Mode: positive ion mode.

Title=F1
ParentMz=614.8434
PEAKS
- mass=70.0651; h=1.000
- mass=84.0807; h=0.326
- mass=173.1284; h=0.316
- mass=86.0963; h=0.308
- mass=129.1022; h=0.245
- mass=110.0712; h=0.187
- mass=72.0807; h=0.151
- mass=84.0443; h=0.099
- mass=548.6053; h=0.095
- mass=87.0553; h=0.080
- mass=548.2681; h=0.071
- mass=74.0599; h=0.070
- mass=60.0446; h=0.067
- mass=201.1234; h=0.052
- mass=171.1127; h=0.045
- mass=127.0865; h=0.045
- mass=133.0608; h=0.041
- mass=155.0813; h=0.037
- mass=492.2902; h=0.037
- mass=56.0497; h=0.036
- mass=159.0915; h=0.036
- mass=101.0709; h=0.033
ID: Small ions: 173.1284 C8H17N2O2+, 129.1022 C6H13N2O+, 110.0712 C5H8N3+, 87.0553 C3H7N2O+, 86.0963 C5H12N+, 84.0807 C5H10N+, 84.0443 C4H6NO+, 74.0599 C3H8NO+, 72.0807 C4H10N+, 70.0651 C4H8N+, 60.0446 C2H6NO+. Commonly read as 110.0712 (histidine immonium), 86.0963 (leucine or isoleucine immonium), 84.0807 (lysine or pipecolate immonium), though other structures fit. Eluted at 244 s.

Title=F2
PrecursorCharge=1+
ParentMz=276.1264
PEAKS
- mass=276.1260; h=1.000; ann=C12H22NO4S+ precursor
- mass=212.1101; h=0.225; ann=C11H18NOS+
- mass=86.0058; h=0.173; ann=C3H4NS+
- mass=93.0698; h=0.171; ann=C7H9+
- mass=154.1225; h=0.163; ann=C9H16NO+
- mass=230.1207; h=0.156; ann=C11H20NO2S+
- mass=132.0113; h=0.153; ann=C4H6NO2S+
- mass=58.9952; h=0.151; ann=C2H3S+
- mass=258.1156; h=0.149; ann=C12H20NO3S+
- mass=97.0106; h=0.149; ann=C5H5S+
- mass=67.0543; h=0.141; ann=C5H7+
- mass=56.0497; h=0.134; ann=C3H6N+
- mass=86.9898; h=0.120; ann=C3H3OS+
- mass=109.1011; h=0.108; ann=C8H13+
- mass=259.0999; h=0.094; ann=C12H19O4S+
- mass=76.0215; h=0.093; ann=C2H6NS+
- mass=95.0855; h=0.073; ann=C7H11+
- mass=69.0699; h=0.065; ann=C5H9+
- mass=195.0835; h=0.065; ann=C11H15OS+
- mass=172.1329; h=0.064; ann=C9H18NO2+
- mass=107.0856; h=0.058; ann=C8H11+
- mass=137.0961; h=0.055; ann=C9H13O+
ID: Tentatively 2-(7-carboxyheptyl)-1,3-thiazolidine-4-carboxylic acid, O=C(O)CCCCCCCC1NC(C(=O)O)CS1 (C12H21NO4S, [M+H]+). Likely class: Carboxylic acids and derivatives. Eluted at 245 s.
Candidates for C12H21NO4S [M+H]+, with the chance of each: 2-(7-carboxyheptyl)-1,3-thiazolidine-4-carboxylic acid, O=C(O)CCCCCCCC1NC(C(=O)O)CS1 0.68; other 0.32

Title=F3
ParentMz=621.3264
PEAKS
- mass=70.0651; h=1.000; ann=C4H8N+
- mass=72.0807; h=0.749; ann=C4H10N+
- mass=86.0963; h=0.721; ann=C5H12N+
- mass=84.0807; h=0.556; ann=C5H10N+
- mass=129.1024; h=0.445; ann=C6H13N2O+
- mass=185.0918; h=0.344; ann=C8H13N2O3+
- mass=242.1127; h=0.263; ann=C10H16N3O4+
- mass=345.2120; h=0.218; ann=C15H29N4O5+
- mass=74.0599; h=0.201; ann=C3H8NO+
- mass=120.0807; h=0.188; ann=C8H10N+
- mass=143.1179; h=0.167; ann=C7H15N2O+
- mass=373.2062; h=0.156; ann=C16H29N4O6+
- mass=260.1237; h=0.145; ann=C10H18N3O5+
- mass=141.0657; h=0.144; ann=C6H9N2O2+
- mass=130.0866; h=0.142; ann=C6H12NO2+
- mass=84.0444; h=0.136; ann=C4H6NO+
- mass=472.2754; h=0.118
- mass=56.0496; h=0.101; ann=C3H6N+
- mass=175.1071; h=0.084; ann=C7H15N2O3+
- mass=454.2651; h=0.081
- mass=69.0695; h=0.073; ann=C5H9+
- mass=203.1016; h=0.073; ann=C8H15N2O4+
ID: Likely formula C26H48N6O9S ([M+H]+, ion C26H49N6O9S+). This scan alone may not settle the call. Eluted at 246 s.

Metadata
Source: Mus musculus
Acquired on: Q Exactive
Preparation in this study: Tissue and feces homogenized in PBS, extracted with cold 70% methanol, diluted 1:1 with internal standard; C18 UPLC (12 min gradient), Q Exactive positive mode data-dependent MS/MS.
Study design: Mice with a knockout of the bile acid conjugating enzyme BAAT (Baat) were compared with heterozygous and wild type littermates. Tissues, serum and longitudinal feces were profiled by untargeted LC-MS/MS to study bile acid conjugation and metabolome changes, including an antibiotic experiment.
Genotype: Baat knockout
Extract: 70% methanol
Material: jejunum
Title: BAAT knockout mouse metabolome
